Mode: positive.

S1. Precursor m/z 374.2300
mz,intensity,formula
70.0654,8,C4H8N+
72.0812,12,C4H10N+
84.0811,9,C5H10N+
86.0967,100,C5H12N+
129.1025,11,C6H13N2O+
130.0504,2,
130.0863,2,
143.1184,4,C7H15N2O+
148.0609,10,C5H10NO4+
173.1290,5,C8H17N2O2+
196.1445,4,C10H18N3O+
199.1808,34,C11H23N2O+
200.1843,2,
227.1762,10,C12H23N2O2+
261.1451,5,C11H21N2O5+
Call: [M+H]+ of C17H31N3O6; a weak lead is Ile-Ile-Glu, CCC(C)C(N)C(=O)NC(C(=O)NC(CCC(=O)O)C(=O)O)C(C)CC or something close to it. Estimated probability 0.51. It comes off at 1.4 min.
Ranked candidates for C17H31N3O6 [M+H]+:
Ile-Ile-Glu, CCC(C)C(N)C(=O)NC(C(=O)NC(CCC(=O)O)C(=O)O)C(C)CC (16%)
Leu-Leu-Glu, CC(C)CC(N)C(=O)NC(CC(C)C)C(=O)NC(CCC(=O)O)C(=O)O (10%)
Ile-Leu-Glu, CCC(C)C(N)C(=O)NC(CC(C)C)C(=O)NC(CCC(=O)O)C(=O)O (7%)
Leu-Ile-Glu, CCC(C)C(NC(=O)C(N)CC(C)C)C(=O)NC(CCC(=O)O)C(=O)O (5%)
not listed (62%)

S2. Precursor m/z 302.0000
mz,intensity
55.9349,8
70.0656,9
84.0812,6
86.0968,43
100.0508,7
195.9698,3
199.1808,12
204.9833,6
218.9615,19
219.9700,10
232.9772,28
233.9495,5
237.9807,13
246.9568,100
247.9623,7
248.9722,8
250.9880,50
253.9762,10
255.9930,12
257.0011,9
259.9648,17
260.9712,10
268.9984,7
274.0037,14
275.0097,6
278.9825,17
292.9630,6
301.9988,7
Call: Reads as inorganic or metal-containing ion. Estimated probability 0.80. It comes off at 1.4 min.

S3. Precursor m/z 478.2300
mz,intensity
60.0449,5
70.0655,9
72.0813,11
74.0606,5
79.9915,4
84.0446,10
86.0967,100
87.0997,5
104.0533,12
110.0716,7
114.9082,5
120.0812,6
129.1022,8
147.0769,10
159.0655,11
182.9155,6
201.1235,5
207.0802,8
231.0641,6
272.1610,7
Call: Fragments with one fitting formula: 147.0769 C5H11N2O3+, 120.0812 C8H10N+, 110.0716 C5H8N3+, 86.0967 C5H12N+, 84.0446 C4H6NO+, 74.0606 C3H8NO+, 72.0813 C4H10N+, 70.0655 C4H8N+, 60.0449 C2H6NO+. It comes off at 1.4 min.

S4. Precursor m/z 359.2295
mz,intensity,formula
70.0656,22,C4H8N+
72.0812,49,C4H10N+
83.0608,11,C4H7N2+
84.0448,15,C4H6NO+
84.0811,9,C5H10N+
86.0967,100,C5H12N+
87.1002,3,
102.0552,4,
110.0714,5,C5H8N3+
118.0865,22,C5H12NO2+
129.0662,10,C5H9N2O2+
129.1021,18,C6H13N2O+
130.0869,3,
132.1022,37,C6H14NO2+
147.1137,3,
155.1183,5,C8H15N2O+
171.1135,3,
182.1295,33,C9H16N3O+
183.1134,33,C9H15N2O2+
197.1288,28,C10H17N2O2+
199.1804,4,
200.1399,13,C9H18N3O2+
210.1242,12,C10H16N3O2+
215.1396,21,C10H19N2O3+
215.9570,3,
228.1346,3,
279.9918,3,
341.2197,12,C16H29N4O4+ (loss of H2O)
Call: [M+H]+ of C16H30N4O5; a weak lead is Gln-Val-Leu, CC(C)CC(NC(=O)C(NC(=O)C(N)CCC(N)=O)C(C)C)C(=O)O or something close to it. Estimated probability 0.51. It comes off at 1.5 min.
Ranked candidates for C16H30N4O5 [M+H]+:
Gln-Val-Leu, CC(C)CC(NC(=O)C(NC(=O)C(N)CCC(N)=O)C(C)C)C(=O)O (18%)
Gln-Val-Ile, CCC(C)C(NC(=O)C(NC(=O)C(N)CCC(N)=O)C(C)C)C(=O)O (10%)
Gln-Leu-Val, CC(C)CC(NC(=O)C(N)CCC(N)=O)C(=O)NC(C(=O)O)C(C)C (5%)
not listed (67%)

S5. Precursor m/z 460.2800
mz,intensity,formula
53.0329,3,
70.0655,28,C4H8N+
72.0812,44,C4H10N+
84.0447,7,C4H6NO+
84.0813,6,C5H10N+
86.0967,100,C5H12N+
102.0553,4,C4H8NO2+
110.0716,6,
129.0663,15,
129.1019,6,
136.0762,6,C8H10NO+
162.0546,4,
173.1289,5,
187.1077,4,
196.1457,9,
197.1290,8,
214.1553,6,
224.1401,6,
229.1558,9,
242.1501,8,
308.9744,4,
421.7413,5,
Call: Ion formula probably C23H43NO6P+. This spectrum alone may not be enough to confirm it. Estimated probability 0.58. It comes off at 1.5 min.

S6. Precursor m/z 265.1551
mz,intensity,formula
55.0548,7,C4H7+
70.0656,2,
72.0812,100,C4H10N+
120.0811,25,C8H10N+
166.0865,15,C9H12NO2+ (loss of C5H9NO)
177.0548,4,
221.0559,4,
247.0710,6,
265.1551,4,precursor
Call: Likely Valylphenylalanine, CC(C)C(N)C(=O)NC(Cc1ccccc1)C(=O)O or a close isomer (C14H20N2O3, [M+H]+). Estimated probability 0.76. It comes off at 1.6 min.
Ranked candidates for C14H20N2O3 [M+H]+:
Valylphenylalanine, CC(C)C(N)C(=O)NC(Cc1ccccc1)C(=O)O (76%)
not listed (24%)

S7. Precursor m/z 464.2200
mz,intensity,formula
66.9796,4,
70.0656,13,C4H8N+
72.0814,8,C4H10N+
74.1090,5,
84.0452,6,C4H6NO+
86.0967,100,C5H12N+
87.0562,6,C3H7N2O+
104.0533,10,C4H10NS+
110.0713,10,C5H8N3+
120.0811,5,C8H10N+
174.0880,11,C6H12N3O3+
202.0823,9,C7H12N3O4+
206.2030,5,
282.0321,6,
297.1568,6,C13H21N4O4+
299.7843,5,
315.1687,8,
329.7052,6,
329.7477,5,
399.3628,7,
413.1497,6,
Call: Ion formula probably C18H34N5O7S+. This scan alone may not settle the call. Estimated probability 0.67. It comes off at 1.6 min.
Ranked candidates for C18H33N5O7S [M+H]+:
CCC(C)C(NC(=O)C(CO)NC(=O)C(N)CC(N)=O)C(=O)NC(CCSC)C(=O)O (in silico) (6%)
CSCCC(NC(=O)C(CC(C)C)NC(=O)C(CO)NC(=O)C(N)CC(N)=O)C(=O)O (in silico) (4%)
not listed (90%)

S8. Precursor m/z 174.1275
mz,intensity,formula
60.0448,7,
60.0561,4,
69.0704,2,C5H9+
70.0656,13,C4H8N+
72.0811,8,C4H10N+
74.0318,1,
86.0966,19,C5H12N+ (loss of C7H4)
87.0556,12,
87.1002,1,
88.0217,6,
110.0971,1,C7H12N+ (loss of C5H4)
116.0706,3,
118.0652,5,C8H8N+ (loss of C4H8)
119.0864,1,C9H11+ (loss of C3H5N)
128.1074,15,
129.1106,2,
130.0323,2,
132.0812,25,C9H10N+ (loss of C3H6)
144.0806,2,C10H10N+ (loss of C2H6)
145.0889,3,C10H11N+•
146.0608,2,
150.9704,1,
158.0939,2,
159.1050,3,C11H13N+•
174.1281,100,precursor
Call: Likely formula C12H15N ([M+H]+, ion C12H16N+). Estimated probability 0.77. It comes off at 1.6 min.
Ranked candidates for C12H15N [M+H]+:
2,2,4-Trimethyl-1,2-dihydroquinoline, CC1=CC(C)(C)Nc2ccccc21 (17%)
not listed (83%)

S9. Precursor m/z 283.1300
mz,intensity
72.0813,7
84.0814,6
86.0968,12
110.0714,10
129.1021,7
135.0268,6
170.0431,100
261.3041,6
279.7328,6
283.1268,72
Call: Fragments with one fitting formula: 110.0714 C5H8N3+, 86.0968 C5H12N+, 84.0814 C5H10N+, 72.0813 C4H10N+. It comes off at 1.6 min.

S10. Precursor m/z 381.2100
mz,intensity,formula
70.0656,11,C4H8N+
72.0810,18,C4H10N+
84.0446,5,C4H6NO+
86.0968,30,C5H12N+
110.0716,51,C5H8N3+
120.8625,4,
123.0531,4,C4H8N2NaO+
129.1022,5,C6H13N2O+
136.0767,3,C8H10NO+
138.0665,4,C6H8N3O+
148.0606,3,C5H10NO4+
151.0476,4,C5H8N2NaO2+
152.0320,4,C5H7NNaO3+
156.0772,4,C6H10N3O2+
169.0586,15,C5H10N2NaO3+
171.1492,5,C9H19N2O+
178.1342,12,C10H16N3+
187.1444,3,C9H19N2O2+
197.0892,3,
222.1220,10,C9H17N3NaO2+
223.1555,24,
250.1171,10,C10H17N3NaO3+
251.1512,13,
268.1274,46,C10H19N3NaO4+
282.1431,12,C11H21N3NaO4+ (loss of C5H9NO)
310.1750,13,C13H25N3NaO4+ (loss of C3H5NO)
345.4194,3,
381.2119,100,precursor
Call: Likely formula C16H30N4O5 ([M+Na]+, ion C16H30N4NaO5+). Estimated probability 0.87. It comes off at 1.6 min.

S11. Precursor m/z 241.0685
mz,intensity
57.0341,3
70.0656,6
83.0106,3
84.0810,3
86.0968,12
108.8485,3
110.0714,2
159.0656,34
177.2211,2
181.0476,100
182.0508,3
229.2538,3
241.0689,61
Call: Losses from the precursor: C2H4O2 to 181.0476. Fragments with one fitting formula: 70.0656 C4H8N+. It comes off at 1.6 min.

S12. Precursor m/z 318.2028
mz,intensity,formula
60.0449,7,C2H6NO+
70.0656,8,C4H8N+
71.0496,3,
72.0811,34,C4H10N+
73.9153,3,
86.0968,45,C5H12N+
87.0556,9,C3H7N2O+
87.1001,5,
110.0712,5,C5H8N3+
114.0915,7,C6H12NO+
120.0808,6,C8H10N+
129.1021,5,C6H13N2O+
130.0651,4,C9H8N+
130.0867,4,C6H12NO2+
159.1132,100,C7H15N2O2+
173.1284,50,C8H17N2O2+
187.1080,22,C8H15N2O3+
201.1246,8,C9H17N2O3+
277.1296,45,
302.1245,25,
Call: [M+H]+ of C14H27N3O5; a weak lead is Ser-Val-Leu, CC(C)CC(NC(=O)C(NC(=O)C(N)CO)C(C)C)C(=O)O or something close to it. Estimated probability 0.51. It comes off at 1.7 min.
Ranked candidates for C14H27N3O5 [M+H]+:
Ser-Val-Ile, CCC(C)C(NC(=O)C(NC(=O)C(N)CO)C(C)C)C(=O)O (20%)
Ser-Val-Leu, CC(C)CC(NC(=O)C(NC(=O)C(N)CO)C(C)C)C(=O)O (15%)
Ser-Leu-Val, CC(C)CC(NC(=O)C(N)CO)C(=O)NC(C(=O)O)C(C)C (7%)
not listed (58%)

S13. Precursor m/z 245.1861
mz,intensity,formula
60.0813,4,C3H10N+
70.0655,6,C4H8N+
84.0810,3,
85.0287,31,C4H5O2+
86.0967,100,C5H12N+
87.1002,4,
132.1021,5,C6H14NO2+
187.0976,2,
199.1815,3,
206.0125,2,
210.0448,5,
220.0287,8,
236.0232,5,
238.0392,14,
245.1872,2,precursor
Call: [M+H]+ of C12H24N2O3; a weak lead is Leucylleucine, CC(C)CC(N)C(=O)NC(CC(C)C)C(=O)O or something close to it. Estimated probability 0.54. It comes off at 1.7 min.
Ranked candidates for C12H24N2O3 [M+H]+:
Leucylleucine, CC(C)CC(N)C(=O)NC(CC(C)C)C(=O)O (54%)
H-Leu-Ile-OH, CCC(C)C(NC(=O)C(N)CC(C)C)C(=O)O (5%)
H-Ile-Leu-OH, CCC(C)C(N)C(=O)NC(CC(C)C)C(=O)O (4%)
Isoleucylisoleucine, CCC(C)C(N)C(=O)NC(C(=O)O)C(C)CC (3%)
not listed (34%)

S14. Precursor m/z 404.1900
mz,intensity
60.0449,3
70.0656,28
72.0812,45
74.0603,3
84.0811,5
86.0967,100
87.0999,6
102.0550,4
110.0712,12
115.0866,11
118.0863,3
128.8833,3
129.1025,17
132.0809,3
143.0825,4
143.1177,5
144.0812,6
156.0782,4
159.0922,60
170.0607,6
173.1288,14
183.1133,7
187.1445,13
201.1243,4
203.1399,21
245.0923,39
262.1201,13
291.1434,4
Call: Fragments with one fitting formula: 173.1288 C8H17N2O2+, 159.0922 C10H11N2+, 144.0812 C10H10N+, 129.1025 C6H13N2O+, 115.0866 C5H11N2O+, 110.0712 C5H8N3+, 86.0967 C5H12N+, 84.0811 C5H10N+, 72.0812 C4H10N+, 70.0656 C4H8N+. It comes off at 1.7 min.

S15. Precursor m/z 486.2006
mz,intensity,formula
70.0657,28,C4H8N+
72.0812,10,C4H10N+
84.0812,31,C5H10N+
86.0967,39,C5H12N+
88.0395,5,C3H6NO2+
110.0715,56,C5H8N3+
126.0554,5,C6H8NO2+
152.1362,5,
156.0773,100,C6H10N3O2+
157.0801,7,
169.0966,5,C8H13N2O2+
224.0639,6,
242.0764,24,
269.1631,7,C15H22N2NaO+
309.1543,10,C12H22N4NaO4+
355.1608,27,
486.1990,43,precursor
Call: Likely formula C18H33N5O7S ([M+Na]+, ion C18H33N5NaO7S+). Another ion of the same compound would help confirm this. Estimated probability 0.72. It comes off at 1.7 min.

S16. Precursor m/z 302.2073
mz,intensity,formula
70.0656,63,C4H8N+
72.0812,20,C4H10N+
74.0605,6,C3H8NO+
84.0810,7,C5H10N+
86.0968,100,C5H12N+
100.0513,6,C3H6N3O+
110.0715,9,C5H8N3+
129.1026,6,C6H13N2O+
143.1182,6,C7H15N2O+
157.1345,45,C8H17N2O+
159.0657,7,C7H11O4+
218.9620,9,
219.9700,15,
232.9779,36,
233.9491,6,
236.9734,5,
237.9802,9,
246.9572,83,
247.9581,9,
248.9722,9,
250.9883,58,
255.9940,8,
259.9648,9,
260.9710,5,
268.9984,5,
274.0052,9,
278.9835,19,
279.9885,6,
Call: Likely formula C14H27N3O4 ([M+H]+, ion C14H28N3O4+). This scan alone may not settle the call. Estimated probability 0.93. It comes off at 1.7 min.
Ranked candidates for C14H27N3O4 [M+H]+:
Ala-Ile-Val, CCC(C)C(NC(=O)C(C)N)C(=O)NC(C(=O)O)C(C)C (10%)
Ala-Leu-Val, CC(C)CC(NC(=O)C(C)N)C(=O)NC(C(=O)O)C(C)C (5%)
not listed (85%)

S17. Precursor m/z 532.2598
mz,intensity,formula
70.0656,17,C4H8N+
72.0814,64,C4H10N+
86.0968,100,C5H12N+
102.0555,15,C4H8NO2+
132.1022,7,C6H14NO2+
136.0762,9,C8H10NO+
139.8785,7,
143.8288,9,
147.0769,12,C5H11N2O3+
155.0820,9,C7H11N2O2+
173.0927,31,C7H13N2O3+
173.1292,9,C8H17N2O2+
201.0882,52,C8H13N2O4+
201.1234,12,C9H17N2O3+
218.1154,9,
229.1183,10,C10H17N2O4+
229.1552,12,C11H21N2O3+
243.1343,12,C11H19N2O4+
507.0139,8,
Call: Ion formula probably C22H38N5O10+. Estimated probability 0.54. It comes off at 1.7 min.

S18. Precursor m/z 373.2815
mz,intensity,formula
56.0503,3,
64.9677,3,
70.0655,30,C4H8N+
72.0811,25,C4H10N+
84.0443,6,C4H6NO+
84.0811,59,C5H10N+
86.0967,100,C5H12N+
101.1074,4,
102.0555,4,
110.0719,5,C5H8N3+
129.1025,67,C6H13N2O+
130.0510,3,
148.0606,5,C5H10NO4+
185.1289,5,C9H17N2O2+
189.1239,5,C8H17N2O3+
196.1455,6,C10H18N3O+
197.1673,3,
199.1802,22,C11H23N2O+
227.1763,7,C12H23N2O2+
241.1169,5,
261.7896,4,
373.2820,15,precursor
Call: [M+H]+ of C18H36N4O4; a weak lead is Lys-Ile-Leu, CCC(C)C(NC(=O)C(N)CCCCN)C(=O)NC(CC(C)C)C(=O)O or something close to it. Class: Polypeptides. Estimated probability 0.52. It comes off at 1.7 min.

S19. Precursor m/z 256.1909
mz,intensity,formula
57.9308,3,
61.9119,2,
70.0655,8,C4H8N+
72.0815,3,C4H10N+
83.0608,8,
84.0446,6,C4H6NO+
86.0967,20,C5H12N+
123.1323,4,
140.0681,13,
146.1182,3,C7H16NO2+
196.1450,4,
220.1705,5,C14H22NO+ (loss of 2 H2O)
238.1810,19,C14H24NO2+ (loss of H2O)
246.9551,3,
256.1914,100,precursor
Call: Ion formula probably C14H26NO3+. Estimated probability 0.53. It comes off at 1.7 min.

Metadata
Species: Mus musculus
MS platform: Q Exactive
Preparation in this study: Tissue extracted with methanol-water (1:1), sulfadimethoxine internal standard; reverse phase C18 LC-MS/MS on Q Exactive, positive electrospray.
Material: colon
Method: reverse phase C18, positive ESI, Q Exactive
Extract: methanol-water (1:1)
Study: ABX 3D Mouse Plates 1-16
